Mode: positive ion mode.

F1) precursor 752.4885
137.060: 19 "C8H9O2+", 184.074: 95 "C5H15NO4P+", 249.186: 18, 250.189: 8, 277.180: 81 "C17H25O3+", 278.183: 59, 313.274: 19 "C19H37O3+", 314.279: 14, 320.222: 7 "C19H30NO3+", 351.219: 10 "C23H29NO2+•", 352.221: 12, 589.446: 22 "C36H61O6+ loss of C5H10NO3P", 590.449: 100, 591.456: 28, 608.458: 40, 609.464: 10, 731.469: 7, 752.480: 7 "C41H71NO9P+ precursor"
What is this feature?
Ion formula probably C41H71NO9P+. This scan alone may not settle the call. tR 502 s.

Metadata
Source given for the study: food metagenome
Mass spectrometer: maXis
Preparation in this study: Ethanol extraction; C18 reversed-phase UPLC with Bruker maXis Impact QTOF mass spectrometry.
Sample: extract: ethanol; method: C18 RP-UPLC, Bruker maXis Impact QTOF; material: food
Title: ONR - Human Diet - QTOF
